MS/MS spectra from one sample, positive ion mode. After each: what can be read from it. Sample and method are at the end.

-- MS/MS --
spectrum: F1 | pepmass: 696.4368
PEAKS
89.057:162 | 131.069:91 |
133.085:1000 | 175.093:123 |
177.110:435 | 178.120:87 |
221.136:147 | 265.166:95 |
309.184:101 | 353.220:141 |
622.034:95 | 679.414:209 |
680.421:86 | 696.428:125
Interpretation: [M+NH4]+ of C30H62O16; best candidate, uncertain: HO-PEG15-OH, OCCOCCOCCOCCOCCOCCOCCOCCOCCOCCOCCOCCOCCOCCOCCO. Retention time: 3.5 min.
Peaks:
  m/z 131.069 C6H11O3+
  m/z 133.085 C6H13O3+
  m/z 177.110 C8H17O4+
  m/z 178.120 C11H16NO+
  m/z 221.136 C10H21O5+
  m/z 309.184 C21H25O2+
  m/z 679.414 C30H63O16+ (NH3 lost)
  m/z 696.428 C30H66NO16+ precursor
Chance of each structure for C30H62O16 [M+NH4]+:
  HO-PEG15-OH, OCCOCCOCCOCCOCCOCCOCCOCCOCCOCCOCCOCCOCCOCCOCCO, p=69%
  something else, p=31%

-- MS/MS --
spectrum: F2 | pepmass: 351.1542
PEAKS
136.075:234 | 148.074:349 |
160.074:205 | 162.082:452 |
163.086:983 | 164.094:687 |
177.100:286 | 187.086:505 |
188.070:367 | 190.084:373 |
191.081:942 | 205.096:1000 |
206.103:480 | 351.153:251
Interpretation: Neutral losses: C6H10O4 to 205.096, C8H13NO5 to 148.074. Retention time: 3.6 min.

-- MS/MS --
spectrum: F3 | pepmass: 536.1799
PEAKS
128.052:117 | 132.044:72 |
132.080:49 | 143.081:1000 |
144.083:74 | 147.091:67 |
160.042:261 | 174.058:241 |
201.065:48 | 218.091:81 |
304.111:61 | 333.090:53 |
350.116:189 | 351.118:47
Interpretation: Tentatively CCN1CCN(C(=O)NC(C(=O)NC(C(=O)O)C2NC(C(=O)O)C(C)(C)S2)c2ccccc2)C(=O)C1=O or a related isomer (C23H29N5O8S, [M+H]+). Class: Carboxylic acids and derivatives. Retention time: 3.6 min.
Peaks:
  m/z 128.052 C6H10NS+
  m/z 132.044 C8H6NO+
  m/z 132.080 C9H10N+
  m/z 143.081 C6H11N2O2+
  m/z 147.091 C9H11N2+
  m/z 160.042 C6H10NO2S+
  m/z 174.058 C7H12NO2S+
  m/z 218.091 C11H12N3O2+
Chance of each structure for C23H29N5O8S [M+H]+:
  CCN1CCN(C(=O)NC(C(=O)NC(C(=O)O)C2NC(C(=O)O)C(C)(C)S2)c2ccccc2)C(=O)C1=O, p=69%
  something else, p=31%

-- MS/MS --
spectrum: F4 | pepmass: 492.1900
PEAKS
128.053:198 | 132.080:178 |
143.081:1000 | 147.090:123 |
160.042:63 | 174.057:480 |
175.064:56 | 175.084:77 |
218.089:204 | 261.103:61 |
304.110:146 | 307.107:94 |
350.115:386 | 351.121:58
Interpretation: Likely CCN1CCN(C(=O)NC(C(=O)NCC2NC(C(=O)O)C(C)(C)S2)c2ccccc2)C(=O)C1=O (C22H29N5O6S, [M+H]+). Retention time: 3.6 min.
Peaks:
  m/z 128.053 C6H10NS+
  m/z 132.080 C9H10N+
  m/z 143.081 C6H11N2O2+ (*N1CCN(CC)C(=O)C1=O)
  m/z 147.090 C9H11N2+
  m/z 160.042 C6H10NO2S+ (*C1NC(C(=O)O)C(C)(C)S1)
  m/z 174.057 C7H12NO2S+ (*CC1NC(C(=O)O)C(C)(C)S1)
  m/z 175.064 C5H11N4OS+
  m/z 304.110 C15H18N3O2S+ (C7H12N2O4 lost)
Chance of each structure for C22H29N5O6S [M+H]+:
  CCN1CCN(C(=O)NC(C(=O)NCC2NC(C(=O)O)C(C)(C)S2)c2ccccc2)C(=O)C1=O, p=74%
  something else, p=26%

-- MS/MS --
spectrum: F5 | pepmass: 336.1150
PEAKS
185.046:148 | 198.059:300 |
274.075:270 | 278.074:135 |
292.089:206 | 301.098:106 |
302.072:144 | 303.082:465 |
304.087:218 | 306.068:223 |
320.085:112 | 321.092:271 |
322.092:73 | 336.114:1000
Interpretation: Best ion formula, uncertain: C19H18N3OS+. Another ion of the same compound would help confirm this. Retention time: 3.7 min.
Peaks:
  m/z 278.074 C16H12N3S+ (C3H6O lost)
  m/z 292.089 C17H14N3S+ (C2H4O lost)
  m/z 302.072 C18H12N3S+ (CH6O lost)
  m/z 306.068 C17H12N3OS+ (C2H6 lost)
  m/z 320.085 C18H14N3OS+ (CH4 lost)
  m/z 336.114 C19H18N3OS+ precursor

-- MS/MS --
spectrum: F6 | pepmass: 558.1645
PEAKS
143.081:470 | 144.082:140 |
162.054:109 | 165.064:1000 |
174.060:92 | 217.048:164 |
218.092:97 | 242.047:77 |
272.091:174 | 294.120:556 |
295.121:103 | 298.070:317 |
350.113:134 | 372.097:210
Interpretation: Tentatively CCN1CCN(C(=O)NC(C(=O)NC(C(=O)O)C2NC(C(=O)O)C(C)(C)S2)c2ccccc2)C(=O)C1=O or a related isomer (C23H29N5O8S, [M+Na]+). Retention time: 3.7 min.
Peaks:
  m/z 162.054 C9H8NO2+
Chance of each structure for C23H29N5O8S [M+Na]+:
  CCN1CCN(C(=O)NC(C(=O)NC(C(=O)O)C2NC(C(=O)O)C(C)(C)S2)c2ccccc2)C(=O)C1=O, p=67%
  something else, p=33%

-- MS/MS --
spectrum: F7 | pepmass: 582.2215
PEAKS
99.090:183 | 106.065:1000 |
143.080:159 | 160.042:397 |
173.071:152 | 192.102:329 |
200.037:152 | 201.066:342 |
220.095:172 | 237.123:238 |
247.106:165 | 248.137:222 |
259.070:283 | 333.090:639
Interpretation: Ion C25H36N5O9S+, likely [M+H]+ of C25H35N5O9S; structure open. Retention time: 3.7 min.
Peaks:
  m/z 99.090 C5H11N2+
  m/z 106.065 C7H8N+
  m/z 143.080 C6H11N2O2+
  m/z 160.042 C6H10NO2S+
  m/z 173.071 C10H9N2O+
  m/z 192.102 C11H14NO2+
  m/z 200.037 C8H10NO3S+
  m/z 220.095 C12H14NO3+
  m/z 237.123 C12H17N2O3+
  m/z 247.106 C13H15N2O3+
Chance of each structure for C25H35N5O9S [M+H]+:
  CCOC(=O)C(NC(=O)C(NC(=O)NCCN(CC)C(=O)C(=O)O)c1ccccc1)C1NC(C(=O)O)C(C)(C)S1 (in silico), p=15%
  something else, p=85%

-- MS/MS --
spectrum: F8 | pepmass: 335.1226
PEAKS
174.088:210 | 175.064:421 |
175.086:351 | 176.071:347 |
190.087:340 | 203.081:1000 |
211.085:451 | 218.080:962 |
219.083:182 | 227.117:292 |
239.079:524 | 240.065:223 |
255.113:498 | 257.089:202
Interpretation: Probably not a sample metabolite as such: calcium adduct ion, CaC12H25NO7+. Retention time: 3.8 min.

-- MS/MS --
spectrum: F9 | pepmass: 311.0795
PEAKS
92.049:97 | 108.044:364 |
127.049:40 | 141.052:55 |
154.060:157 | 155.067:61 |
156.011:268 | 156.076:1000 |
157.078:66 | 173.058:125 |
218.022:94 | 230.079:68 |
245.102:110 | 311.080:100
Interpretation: Likely Sulfadimethoxine, COc1cc(NS(=O)(=O)c2ccc(N)cc2)nc(OC)n1 (C12H14N4O4S, [M+H]+). Class: Benzene and substituted derivatives. Retention time: 3.8 min.
Peaks:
  m/z 92.049 C6H6N+ (*c1ccc(N)cc1)
  m/z 108.044 C6H6NO+
  m/z 154.060 C6H8N3O2+ (*Nc1cc(OC)nc(OC)n1)
  m/z 156.011 C6H6NO2S+ (*S(=O)(=O)c1ccc(N)cc1)
  m/z 156.076 C6H10N3O2+ (*Nc1cc(OC)nc(OC)n1)
  m/z 218.022 C6H8N3O4S+ (*S(=O)(=O)Nc1cc(OC)nc(OC)n1)
  m/z 245.102 C12H13N4O2+ (H2O2S lost)
  m/z 311.080 C12H15N4O4S+ precursor
Chance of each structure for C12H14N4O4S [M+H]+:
  Sulfadimethoxine, COc1cc(NS(=O)(=O)c2ccc(N)cc2)nc(OC)n1, p=78%
  sulphamoprine, COc1cc(OC)nc(NS(=O)(=O)c2ccc(N)cc2)n1, p=9%
  Sulfadoxine, COc1ncnc(NS(=O)(=O)c2ccc(N)cc2)c1OC, p=5%
  something else, p=8%

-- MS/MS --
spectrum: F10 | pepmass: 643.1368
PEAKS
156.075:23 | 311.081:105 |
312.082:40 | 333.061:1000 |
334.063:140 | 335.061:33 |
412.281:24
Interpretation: Best ion formula, uncertain: C24H28N8NaO8S2+. Retention time: 3.8 min.

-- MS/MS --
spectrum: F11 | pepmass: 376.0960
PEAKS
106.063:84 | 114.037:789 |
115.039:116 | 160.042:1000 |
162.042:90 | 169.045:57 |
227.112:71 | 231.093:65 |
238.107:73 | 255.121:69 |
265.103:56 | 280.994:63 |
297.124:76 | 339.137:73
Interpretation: Best ion formula, uncertain: C17H18N3O5S+. A better scan would help confirm this. Retention time: 3.9 min.
Peaks:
  m/z 106.063 C7H8N+
  m/z 114.037 C5H8NS+
  m/z 160.042 C6H10NO2S+
  m/z 297.124 C17H17N2O3+ (HNO2S lost)
Chance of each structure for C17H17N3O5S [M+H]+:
  CC1(C)SC2C(NC(=O)C(N=C=O)c3ccccc3)C(=O)N2C1C(=O)O, p=29%
  CC1(C)SC2C(N3C(=O)NC(c4ccccc4)C3=O)C(=O)N2C1C(=O)O, p=5%
  something else, p=66%

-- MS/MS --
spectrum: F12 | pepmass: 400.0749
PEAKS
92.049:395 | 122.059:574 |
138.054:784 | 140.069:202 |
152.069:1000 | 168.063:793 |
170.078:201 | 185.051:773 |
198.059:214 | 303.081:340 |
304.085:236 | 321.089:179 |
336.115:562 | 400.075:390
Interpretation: Likely COc1ccnc(CS(=O)(=O)c2nc3ccc(OC(F)F)cc3[nH]2)c1OC (C16H15F2N3O5S, [M+H]+). Class: Benzimidazoles. Retention time: 4.1 min.
Peaks:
  m/z 140.069 C7H10NO2+ (*c1nccc(OC)c1OC)
  m/z 336.115 C16H16F2N3O3+ (O2S lost)
  m/z 400.075 C16H16F2N3O5S+ precursor
Chance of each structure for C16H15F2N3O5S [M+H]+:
  COc1ccnc(CS(=O)(=O)c2nc3ccc(OC(F)F)cc3[nH]2)c1OC, p=75%
  something else, p=25%

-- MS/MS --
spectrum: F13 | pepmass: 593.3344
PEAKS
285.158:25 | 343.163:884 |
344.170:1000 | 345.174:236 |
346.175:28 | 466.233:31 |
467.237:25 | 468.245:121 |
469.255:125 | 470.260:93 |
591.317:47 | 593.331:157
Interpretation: Ion C33H45N4O6+, likely [M+H]+ of C33H44N4O6; structure open. Class: Tetrapyrroles and derivatives. Retention time: 4.2 min.
Peaks:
  m/z 468.245 C26H34N3O5+ (C7H11NO lost)
  m/z 469.255 C28H37O6+ (C5H8N4 lost)
  m/z 470.260 C26H36N3O5+ (C7H9NO lost)
  m/z 593.331 C33H45N4O6+ precursor
Chance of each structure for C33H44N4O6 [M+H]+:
  CCC1=C(C)C(=O)NC1CC1=NC(=Cc2[nH]c(CC3NC(=O)C(CC)C3C)c(C)c2CCC(=O)O)C(CCC(=O)O)=C1C (in silico), p=12%
  CCC=C(C)C(Cc1[nH]c(C=C2N=C(CC3NC(=O)C(C)=C3CC)C(C)=C2CCC(=O)O)c(CCC(=O)O)c1C)NC=O, p=4%
  something else, p=84%

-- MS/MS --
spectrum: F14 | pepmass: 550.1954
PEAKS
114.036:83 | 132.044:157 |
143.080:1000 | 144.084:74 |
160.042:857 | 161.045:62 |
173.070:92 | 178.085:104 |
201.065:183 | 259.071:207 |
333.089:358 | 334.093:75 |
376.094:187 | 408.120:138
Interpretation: Tentatively CCN1CCN(C(=O)NC(C(=O)NC(C(=O)OC)C2NC(C(=O)O)C(C)(C)S2)c2ccccc2)C(=O)C1=O or a related isomer (C24H31N5O8S, [M+H]+). Retention time: 4.2 min.
Peaks:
  m/z 114.036 C5H8NS+
  m/z 132.044 C8H6NO+
  m/z 143.080 C6H11N2O2+
  m/z 160.042 C6H10NO2S+
  m/z 173.070 C10H9N2O+
  m/z 178.085 C10H12NO2+
Chance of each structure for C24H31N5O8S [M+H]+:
  CCN1CCN(C(=O)NC(C(=O)NC(C(=O)OC)C2NC(C(=O)O)C(C)(C)S2)c2ccccc2)C(=O)C1=O, p=64%
  something else, p=36%

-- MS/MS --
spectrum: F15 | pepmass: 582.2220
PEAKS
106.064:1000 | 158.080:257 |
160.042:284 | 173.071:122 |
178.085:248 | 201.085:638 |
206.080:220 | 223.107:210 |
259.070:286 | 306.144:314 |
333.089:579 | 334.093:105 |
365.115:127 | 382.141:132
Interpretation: Best ion formula, uncertain: C25H36N5O9S+. Retention time: 4.2 min.
Peaks:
  m/z 106.064 C7H8N+
  m/z 158.080 C7H12NO3+
  m/z 160.042 C6H10NO2S+
  m/z 173.071 C10H9N2O+
  m/z 178.085 C10H12NO2+
  m/z 201.085 C8H13N2O4+
  m/z 206.080 C11H12NO3+
  m/z 223.107 C11H15N2O3+

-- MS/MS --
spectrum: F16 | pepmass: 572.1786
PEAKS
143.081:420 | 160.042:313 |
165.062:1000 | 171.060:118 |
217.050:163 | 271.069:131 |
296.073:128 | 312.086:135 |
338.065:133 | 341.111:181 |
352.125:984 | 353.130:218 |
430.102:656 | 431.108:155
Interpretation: Tentatively CCN1CCN(C(=O)NC(C(=O)NC(C(=O)OC)C2NC(C(=O)O)C(C)(C)S2)c2ccccc2)C(=O)C1=O or a related isomer (C24H31N5O8S, [M+Na]+). Retention time: 4.2 min.
Chance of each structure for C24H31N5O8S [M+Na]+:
  CCN1CCN(C(=O)NC(C(=O)NC(C(=O)OC)C2NC(C(=O)O)C(C)(C)S2)c2ccccc2)C(=O)C1=O, p=55%
  something else, p=45%

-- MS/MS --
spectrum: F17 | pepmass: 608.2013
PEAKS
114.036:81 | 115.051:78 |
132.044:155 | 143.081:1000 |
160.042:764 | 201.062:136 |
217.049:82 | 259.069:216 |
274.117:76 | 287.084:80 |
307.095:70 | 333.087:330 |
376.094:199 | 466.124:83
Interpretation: Best ion formula, uncertain: C26H34N5O10S+. Retention time: 4.2 min.
Peaks:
  m/z 114.036 C5H8NS+
  m/z 115.051 C4H7N2O2+
  m/z 132.044 C8H6NO+
  m/z 143.081 C6H11N2O2+
  m/z 160.042 C6H10NO2S+

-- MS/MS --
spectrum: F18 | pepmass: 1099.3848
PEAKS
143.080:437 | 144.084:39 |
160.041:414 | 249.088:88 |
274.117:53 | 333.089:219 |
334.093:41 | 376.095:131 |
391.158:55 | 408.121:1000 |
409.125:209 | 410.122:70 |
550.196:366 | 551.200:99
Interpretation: Best ion formula, uncertain: C48H63N10O16S2+. Retention time: 4.2 min.
Peaks:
  m/z 143.080 C6H11N2O2+
  m/z 160.041 C6H10NO2S+
Chance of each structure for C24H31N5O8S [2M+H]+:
  CCN1CCN(C(=O)NC(C(=O)NC(C(=O)OC)C2NC(C(=O)O)C(C)(C)S2)c2ccccc2)C(=O)C1=O, p=30%
  something else, p=70%

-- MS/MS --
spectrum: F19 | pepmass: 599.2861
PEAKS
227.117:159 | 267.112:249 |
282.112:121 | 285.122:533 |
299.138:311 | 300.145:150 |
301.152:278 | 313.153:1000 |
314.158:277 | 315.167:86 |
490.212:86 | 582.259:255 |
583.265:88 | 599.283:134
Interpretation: Tentatively C=CC1=C(C)C(=Cc2[nH]c(Cc3[nH]c(C=C4NC(=O)C(C)=C4C=C)c(C)c3CCC(=O)O)c(CCC(=O)OC)c2C)NC1=O or a related isomer (C34H38N4O6, [M+H]+). Class: Tetrapyrroles and derivatives. Retention time: 4.3 min.
Peaks:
  m/z 227.117 C14H15N2O+
  m/z 267.112 C16H15N2O2+
  m/z 282.112 C17H16NO3+
  m/z 285.122 C16H17N2O3+
  m/z 313.153 C18H21N2O3+
  m/z 490.212 C31H28N3O3+ (C3H11NO3 lost)
  m/z 582.259 C34H36N3O6+ (NH3 lost)
  m/z 599.283 C34H39N4O6+ precursor
Chance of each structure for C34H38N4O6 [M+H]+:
  C=CC1=C(C)C(=Cc2[nH]c(Cc3[nH]c(C=C4NC(=O)C(C)=C4C=C)c(C)c3CCC(=O)O)c(CCC(=O)OC)c2C)NC1=O, p=6%
  C=CC1=C(C)C(=O)NC1=Cc1[nH]c(Cc2[nH]c(C=C3NC(=O)C(C)=C3C=C)c(C)c2CCC(=O)OC)c(CCC(=O)O)c1C, p=4%
  something else, p=90%

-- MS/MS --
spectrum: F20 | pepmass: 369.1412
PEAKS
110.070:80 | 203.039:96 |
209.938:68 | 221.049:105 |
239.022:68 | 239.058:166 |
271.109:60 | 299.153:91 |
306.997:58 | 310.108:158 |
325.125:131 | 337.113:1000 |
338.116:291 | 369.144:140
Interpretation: Best ion formula, uncertain: C18H22N2NaO5+. Another ion of the same compound would help confirm this. Retention time: 4.3 min.
Peaks:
  m/z 271.109 C15H15N2O3+ (C3H7NaO2 lost)
  m/z 310.108 C18H16NO4+ (H6NNaO lost)
  m/z 337.113 C17H18N2NaO4+ (CH4O lost)
  m/z 369.144 C18H22N2NaO5+ precursor

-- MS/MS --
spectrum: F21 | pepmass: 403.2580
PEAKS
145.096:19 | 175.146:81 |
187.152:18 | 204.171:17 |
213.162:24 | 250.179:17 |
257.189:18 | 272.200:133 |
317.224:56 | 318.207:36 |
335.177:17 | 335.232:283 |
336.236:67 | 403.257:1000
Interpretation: Likely Mandelicacidbenzylester, CC(C)(NC(=O)C1CCC2C3CCC4NC(=O)C=CC4(C)C3CCC12C)C(=O)O (C23H34N2O4, [M+H]+). Retention time: 4.4 min.
Peaks:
  m/z 145.096 C6H13N2O2+
  m/z 175.146 C13H19+
  m/z 213.162 C16H21+ (C7H14N2O4 lost)
  m/z 250.179 C15H24NO2+ (C8H11NO2 lost)
  m/z 257.189 C18H25O+ (C5H10N2O3 lost)
  m/z 272.200 C18H26NO+ (*C1CCC2C3CCC4NC(=O)C=CC4(C)C3CCC12C)
  m/z 317.224 C19H29N2O2+ (*NC(=O)C1CCC2C3CCC4NC(=O)C=CC4(C)C3CCC12C)
  m/z 318.207 C19H28NO3+ (C4H7NO lost)
  m/z 335.232 C19H31N2O3+ (C4H4O lost)
  m/z 403.257 C23H35N2O4+ precursor
Chance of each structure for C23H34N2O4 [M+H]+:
  Mandelicacidbenzylester, CC(C)(NC(=O)C1CCC2C3CCC4NC(=O)C=CC4(C)C3CCC12C)C(=O)O, p=74%
  something else, p=26%

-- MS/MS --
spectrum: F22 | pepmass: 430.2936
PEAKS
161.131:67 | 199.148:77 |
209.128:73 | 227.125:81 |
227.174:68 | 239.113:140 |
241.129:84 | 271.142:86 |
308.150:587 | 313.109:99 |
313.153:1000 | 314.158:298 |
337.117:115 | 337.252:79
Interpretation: Best ion formula, uncertain: C26H40NO4+. Another ion of the same compound would help confirm this. Much of the strong signal is not assigned to this ion. Retention time: 4.4 min.

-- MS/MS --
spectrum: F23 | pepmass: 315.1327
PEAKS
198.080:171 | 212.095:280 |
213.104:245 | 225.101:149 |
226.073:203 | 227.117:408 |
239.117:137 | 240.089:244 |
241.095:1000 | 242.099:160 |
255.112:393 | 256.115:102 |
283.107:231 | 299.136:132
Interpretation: Ion C17H19N2O4+, likely [M+H]+ of C17H18N2O4; structure open. Retention time: 4.4 min.
Peaks:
  m/z 225.101 C14H13N2O+ (C3H6O3 lost)
  m/z 227.117 C14H15N2O+ (C3H4O3 lost)
  m/z 239.117 C15H15N2O+ (C2H4O3 lost)
  m/z 241.095 C14H13N2O2+ (C3H6O2 lost)
  m/z 255.112 C15H15N2O2+ (C2H4O2 lost)
  m/z 283.107 C16H15N2O3+ (CH4O lost)

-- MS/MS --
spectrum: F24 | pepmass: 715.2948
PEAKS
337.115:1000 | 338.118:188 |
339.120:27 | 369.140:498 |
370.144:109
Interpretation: Formula candidates: C37H47O14+, score 0.16. Retention time: 4.4 min.

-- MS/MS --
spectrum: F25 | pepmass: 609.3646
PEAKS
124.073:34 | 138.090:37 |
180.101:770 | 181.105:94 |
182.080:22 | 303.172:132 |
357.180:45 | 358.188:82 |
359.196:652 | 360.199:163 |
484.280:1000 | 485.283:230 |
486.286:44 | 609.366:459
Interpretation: Best ion formula, uncertain: C34H49N4O6+. A better scan would help confirm this. Retention time: 4.5 min.
Peaks:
  m/z 180.101 C10H14NO2+
  m/z 358.188 C23H24N3O+
  m/z 609.366 C34H49N4O6+ precursor
Chance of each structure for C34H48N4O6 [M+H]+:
  CCC1C(=O)NC(C(C)C2=NC(=Cc3[nH]c(CC4NC(=O)C(C)C4CC)c(C)c3CCC(=O)O)C(CCC(=O)O)=C2C)C1C, p=10%
  something else, p=90%

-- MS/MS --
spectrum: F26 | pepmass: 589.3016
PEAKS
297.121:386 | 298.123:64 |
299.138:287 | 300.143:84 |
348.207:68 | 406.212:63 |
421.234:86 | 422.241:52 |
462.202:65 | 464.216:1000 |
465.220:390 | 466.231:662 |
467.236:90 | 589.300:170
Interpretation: Ion C33H41N4O6+, likely [M+H]+ of C33H40N4O6; structure open. A better scan would help confirm this. Retention time: 4.6 min.
Peaks:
  m/z 348.207 C22H26N3O+
  m/z 589.300 C33H41N4O6+ precursor
Chance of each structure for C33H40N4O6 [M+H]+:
  CCC1=C(C)C(C=c2[nH]c(=Cc3[nH]c(CC4NC(=O)C(C)=C4CC)c(C)c3CCC(=O)O)c(CCC(=O)O)c2C)=NC1=O, p=30%
  something else, p=70%

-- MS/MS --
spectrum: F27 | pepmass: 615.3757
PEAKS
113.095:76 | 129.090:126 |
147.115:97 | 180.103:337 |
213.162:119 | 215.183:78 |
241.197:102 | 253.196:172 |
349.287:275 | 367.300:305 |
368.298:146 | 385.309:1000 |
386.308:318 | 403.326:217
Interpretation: Composition C32H55O11+; not identified further. A better scan would help confirm this. Retention time: 4.8 min.

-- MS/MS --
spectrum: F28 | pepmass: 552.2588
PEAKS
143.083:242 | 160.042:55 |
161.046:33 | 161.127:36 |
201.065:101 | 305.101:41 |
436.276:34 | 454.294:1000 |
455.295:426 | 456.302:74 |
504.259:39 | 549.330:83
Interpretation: [M+Na]+ of C26H43NO8S; best candidate, uncertain: glycodeoxycholic acid 3-sulfate, CC(CCC(=O)NCC(=O)O)C1CCC2C3CCC4CC(OS(=O)(=O)O)CCC4(C)C3CC(O)C12C. Another ion of the same compound would help confirm this. Retention time: 4.8 min.
Peaks:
  m/z 160.042 C6H10NO2S+
  m/z 454.294 C26H41NNaO4+ (H2O4S lost)
  m/z 456.302 C26H43NNaO4+ (O4S lost)

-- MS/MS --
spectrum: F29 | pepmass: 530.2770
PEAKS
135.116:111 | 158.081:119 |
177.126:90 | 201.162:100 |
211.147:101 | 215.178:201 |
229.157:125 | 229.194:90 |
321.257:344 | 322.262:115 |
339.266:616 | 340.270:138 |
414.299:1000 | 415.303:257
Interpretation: [M+H]+ of C26H43NO8S; best candidate, uncertain: glycodeoxycholic acid 3-sulfate, CC(CCC(=O)NCC(=O)O)C1CCC2C3CCC4CC(OS(=O)(=O)O)CCC4(C)C3CC(O)C12C. Retention time: 4.8 min.
Peaks:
  m/z 135.116 C10H15+
  m/z 158.081 C7H12NO3+
  m/z 177.126 C12H17O+
  m/z 201.162 C15H21+
  m/z 211.147 C16H19+
  m/z 215.178 C16H23+
  m/z 229.157 C16H21O+
  m/z 229.194 C17H25+
  m/z 414.299 C23H44NO3S+ (C3O5 lost)
Chance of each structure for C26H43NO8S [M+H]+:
  glycodeoxycholic acid 3-sulfate, CC(CCC(=O)NCC(=O)O)C1CCC2C3CCC4CC(OS(=O)(=O)O)CCC4(C)C3CC(O)C12C, p=56%
  CC(CCC(=O)NCC(=O)O)C1CCC2C3C(O)CC4CC(OS(=O)(=O)O)CCC4(C)C3CCC12C, p=9%
  glycochenodeoxycholic acid 7-sulfate, CC(CCC(=O)NCC(=O)O)C1CCC2C3C(OS(=O)(=O)O)CC4CC(O)CCC4(C)C3CCC12C, p=5%
  something else, p=30%

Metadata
Species: Homo sapiens
MS platform: maXis
Study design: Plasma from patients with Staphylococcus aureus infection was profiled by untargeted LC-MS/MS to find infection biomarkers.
Material: plasma
Title: S aureus infection biomarkers
Tags: GNPS, Metabolomics, plasma, human
